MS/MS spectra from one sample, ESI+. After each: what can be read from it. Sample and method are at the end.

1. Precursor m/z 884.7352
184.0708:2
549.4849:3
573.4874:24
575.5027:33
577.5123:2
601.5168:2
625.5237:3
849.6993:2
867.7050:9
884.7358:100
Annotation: Best ion formula, uncertain: C55H98NO7+. It comes off at 9.6 min.
Annotated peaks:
573.4874 C37H65O4+
575.5027 C37H67O4+
601.5168 C39H69O4+
625.5237 C41H69O4+
849.6993 C55H93O6+ (loss of H2O + NH3)
867.7050 C55H95O7+ (loss of NH3)
884.7358 precursor

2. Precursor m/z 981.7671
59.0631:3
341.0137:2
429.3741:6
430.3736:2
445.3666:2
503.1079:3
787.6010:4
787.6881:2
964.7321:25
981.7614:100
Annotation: Best ion formula, uncertain: C63H101N2O6+. This ion alone may not settle the call. It comes off at 9.7 min.

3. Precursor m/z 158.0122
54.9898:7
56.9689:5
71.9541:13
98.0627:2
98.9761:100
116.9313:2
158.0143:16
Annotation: Likely inorganic or metal-containing ion. It comes off at 9.7 min.

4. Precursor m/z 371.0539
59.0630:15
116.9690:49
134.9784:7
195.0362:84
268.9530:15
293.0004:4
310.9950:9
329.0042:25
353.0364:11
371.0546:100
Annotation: Likely metal adduct ion. It comes off at 9.7 min.

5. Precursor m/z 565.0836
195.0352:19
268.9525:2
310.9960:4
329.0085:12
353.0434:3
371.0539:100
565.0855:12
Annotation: Tentative formulas, best first: C27H22N2O8PS+ 0.09. It comes off at 9.7 min.

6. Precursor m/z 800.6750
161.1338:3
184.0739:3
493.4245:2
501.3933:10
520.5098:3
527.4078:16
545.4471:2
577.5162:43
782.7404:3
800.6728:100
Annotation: Best ion formula, uncertain: C48H91NNaO6+. This ion alone may not settle the call. It comes off at 9.7 min.
Annotated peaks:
501.3933 C30H54NaO4+
527.4078 C32H56NaO4+
577.5162 C35H70NaO4+
800.6728 precursor

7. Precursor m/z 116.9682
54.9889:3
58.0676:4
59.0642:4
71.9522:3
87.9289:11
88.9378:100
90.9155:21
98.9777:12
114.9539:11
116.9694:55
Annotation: Likely inorganic or metal-containing ion. It comes off at 9.7 min.

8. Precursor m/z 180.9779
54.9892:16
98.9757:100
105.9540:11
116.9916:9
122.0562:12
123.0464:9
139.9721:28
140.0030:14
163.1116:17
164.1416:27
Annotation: Likely inorganic or metal-containing ion. It comes off at 9.8 min.

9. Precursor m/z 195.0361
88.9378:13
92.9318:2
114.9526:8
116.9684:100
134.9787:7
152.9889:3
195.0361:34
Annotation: Likely inorganic or metal-containing ion. It comes off at 9.8 min.

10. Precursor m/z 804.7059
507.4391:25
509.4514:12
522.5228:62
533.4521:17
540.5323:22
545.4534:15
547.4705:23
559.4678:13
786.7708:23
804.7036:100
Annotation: Composition C50H94NO6+; not identified further. A better scan would help confirm this. It comes off at 9.8 min.

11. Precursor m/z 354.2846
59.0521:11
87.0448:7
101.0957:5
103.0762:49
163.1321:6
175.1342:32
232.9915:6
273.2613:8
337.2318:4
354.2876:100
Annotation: Ion C17H40NO6+, likely [M+NH4]+ of C17H36O6; structure open. Likely class: Organooxygen compounds. It comes off at 9.9 min.
Chance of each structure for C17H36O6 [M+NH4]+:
36% CCCCOCCOCCOCOCCOCCOCCCC
64% other
Annotated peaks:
87.0448 C4H7O2+
101.0957 C6H13O+
103.0762 C5H11O2+
163.1321 C8H19O3+ (loss of C9H21NO3)
175.1342 C9H19O3+ (loss of C8H21NO3)
354.2876 precursor

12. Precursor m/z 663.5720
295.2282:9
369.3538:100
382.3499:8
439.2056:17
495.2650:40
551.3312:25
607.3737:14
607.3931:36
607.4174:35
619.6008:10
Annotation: Best ion formula, uncertain: C45H75O3+. This ion alone may not settle the call. It comes off at 10.1 min.

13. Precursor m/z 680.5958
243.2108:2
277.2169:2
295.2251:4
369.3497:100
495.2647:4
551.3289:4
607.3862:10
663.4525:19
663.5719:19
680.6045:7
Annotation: Composition C45H78NO3+; not identified further. A better scan would help confirm this. It comes off at 10.1 min.

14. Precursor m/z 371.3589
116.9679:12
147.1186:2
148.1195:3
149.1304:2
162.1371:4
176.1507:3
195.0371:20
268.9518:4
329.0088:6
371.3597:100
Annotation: Unassigned. It comes off at 10.6 min.

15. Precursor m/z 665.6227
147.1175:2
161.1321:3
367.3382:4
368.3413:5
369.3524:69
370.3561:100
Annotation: Composition C46H81O2+; not identified further. It comes off at 10.6 min.

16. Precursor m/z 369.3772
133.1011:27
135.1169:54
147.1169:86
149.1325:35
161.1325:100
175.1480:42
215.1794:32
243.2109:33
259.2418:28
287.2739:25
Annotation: Low-mass fragments fit 161.1325 C12H17+, 149.1325 C11H17+, 147.1169 C11H15+, 135.1169 C10H15+, 133.1011 C10H13+. It comes off at 10.7 min.

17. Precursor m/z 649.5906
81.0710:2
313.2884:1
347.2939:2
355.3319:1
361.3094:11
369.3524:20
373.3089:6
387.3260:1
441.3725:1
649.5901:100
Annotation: Tentatively the lipid CE 18:2 (C45H76O2, [M+H]+). It comes off at 10.8 min.
Annotated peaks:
81.0710 C6H9+
313.2884 C23H37+
347.2939 C23H39O2+
361.3094 C24H41O2+
369.3524 C27H45+
373.3089 C25H41O2+
387.3260 C26H43O2+
441.3725 C30H49O2+
649.5901 precursor

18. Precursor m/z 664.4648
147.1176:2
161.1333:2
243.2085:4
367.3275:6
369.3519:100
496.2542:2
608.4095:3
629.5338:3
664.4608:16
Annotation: Tentatively CC(C)CCCC(C)C1CCC2C3CC=C4CC(OC(=O)CCCCCCCCCCCBr)CCC4(C)C3CCC12C or a related isomer (C39H67BrO2, [M+NH4]+). It comes off at 10.8 min.
Chance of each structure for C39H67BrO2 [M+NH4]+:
58% CC(C)CCCC(C)C1CCC2C3CC=C4CC(OC(=O)CCCCCCCCCCCBr)CCC4(C)C3CCC12C
42% other
Annotated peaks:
369.3519 C27H45+
664.4608 precursor

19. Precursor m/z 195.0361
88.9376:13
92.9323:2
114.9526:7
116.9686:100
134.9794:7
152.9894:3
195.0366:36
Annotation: Likely inorganic or metal-containing ion. It comes off at 11.1 min.

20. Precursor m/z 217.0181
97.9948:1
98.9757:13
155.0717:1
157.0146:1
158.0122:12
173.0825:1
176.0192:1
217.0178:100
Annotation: Probably not a sample metabolite as such: iron adduct ion, FeC10H11NO+. It comes off at 11.1 min.

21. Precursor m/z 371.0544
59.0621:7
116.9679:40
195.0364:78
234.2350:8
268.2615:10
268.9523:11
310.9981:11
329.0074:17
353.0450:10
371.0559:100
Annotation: Likely metal adduct ion. A better scan would help confirm this. It comes off at 11.1 min.

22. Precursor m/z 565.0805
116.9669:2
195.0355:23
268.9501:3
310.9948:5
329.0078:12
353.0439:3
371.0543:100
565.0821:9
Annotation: Tentative formulas, best first: C27H22N2O8PS+ 0.09. It comes off at 11.1 min.

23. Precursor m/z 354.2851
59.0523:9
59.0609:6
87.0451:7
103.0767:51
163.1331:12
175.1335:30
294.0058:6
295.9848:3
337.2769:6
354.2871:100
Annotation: Low-mass fragments fit 163.1331 C8H19O3+, 87.0451 C4H7O2+, 59.0609 C2H7N2+. It comes off at 11.2 min.

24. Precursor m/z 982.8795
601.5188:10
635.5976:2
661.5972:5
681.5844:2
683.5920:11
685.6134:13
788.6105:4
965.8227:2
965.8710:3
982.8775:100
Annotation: Ion C63H116NO6+, likely [M+NH4]+ of C63H112O6; structure open. It comes off at 11.2 min.

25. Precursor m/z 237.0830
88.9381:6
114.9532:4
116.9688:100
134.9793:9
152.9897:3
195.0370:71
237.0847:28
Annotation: Probably not a sample metabolite as such: calcium adduct ion, CaC8H21O3S+. It comes off at 11.2 min.

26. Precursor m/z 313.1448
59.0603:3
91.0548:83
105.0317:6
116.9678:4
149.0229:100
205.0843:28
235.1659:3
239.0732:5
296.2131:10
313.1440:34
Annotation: Tentative formulas, best first: C10H26N4O3PS+ 0.23. Low-mass fragments fit 91.0548 C7H7+. It comes off at 11.2 min.

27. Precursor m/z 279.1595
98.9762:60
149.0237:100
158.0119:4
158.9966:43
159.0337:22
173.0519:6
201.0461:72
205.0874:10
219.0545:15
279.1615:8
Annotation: Probably not a sample metabolite as such: calcium adduct ion, CaC10H27N2O4+. It comes off at 11.2 min.

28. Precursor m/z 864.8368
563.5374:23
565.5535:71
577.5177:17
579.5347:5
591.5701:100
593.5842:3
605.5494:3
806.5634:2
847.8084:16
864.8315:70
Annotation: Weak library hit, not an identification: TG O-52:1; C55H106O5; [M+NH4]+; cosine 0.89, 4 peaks. It comes off at 11.2 min.

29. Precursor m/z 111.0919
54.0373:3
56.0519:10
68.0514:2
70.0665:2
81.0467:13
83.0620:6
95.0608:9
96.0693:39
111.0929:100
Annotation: Best ion formula, uncertain: C6H11N2+. The call may need more than this one scan. It comes off at 11.3 min.
Annotated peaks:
95.0608 C5H7N2+ (loss of CH4)
111.0929 precursor

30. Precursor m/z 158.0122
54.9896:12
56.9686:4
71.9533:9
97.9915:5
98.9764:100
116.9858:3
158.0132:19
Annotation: Likely inorganic or metal-containing ion. It comes off at 11.4 min.

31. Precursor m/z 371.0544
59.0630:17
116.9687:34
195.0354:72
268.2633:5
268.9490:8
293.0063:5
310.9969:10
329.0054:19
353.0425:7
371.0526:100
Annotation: Likely metal adduct ion. It comes off at 11.5 min.

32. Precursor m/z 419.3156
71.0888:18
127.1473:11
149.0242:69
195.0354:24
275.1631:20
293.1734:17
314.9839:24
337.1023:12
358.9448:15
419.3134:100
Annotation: Likely Diisononyl phthalate, CC(C)CCCCCCOC(=O)c1ccccc1C(=O)OCCCCCCC(C)C or a close isomer (C26H42O4, [M+H]+). It comes off at 11.6 min.

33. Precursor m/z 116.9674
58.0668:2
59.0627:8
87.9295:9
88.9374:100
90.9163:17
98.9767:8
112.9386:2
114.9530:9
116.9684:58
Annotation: Likely inorganic or metal-containing ion. It comes off at 11.7 min.

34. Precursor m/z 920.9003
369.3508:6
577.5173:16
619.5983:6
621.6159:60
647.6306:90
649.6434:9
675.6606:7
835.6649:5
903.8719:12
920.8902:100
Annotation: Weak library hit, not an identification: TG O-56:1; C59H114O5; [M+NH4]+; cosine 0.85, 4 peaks. It comes off at 11.9 min.

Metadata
Source: Homo sapiens
Study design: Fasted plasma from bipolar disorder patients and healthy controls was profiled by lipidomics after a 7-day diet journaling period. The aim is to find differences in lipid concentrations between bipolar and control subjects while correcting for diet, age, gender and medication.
Sample metadata: method: positive mode QTOF; clinical group: bipolar disorder (type I); material: fasted plasma
Title: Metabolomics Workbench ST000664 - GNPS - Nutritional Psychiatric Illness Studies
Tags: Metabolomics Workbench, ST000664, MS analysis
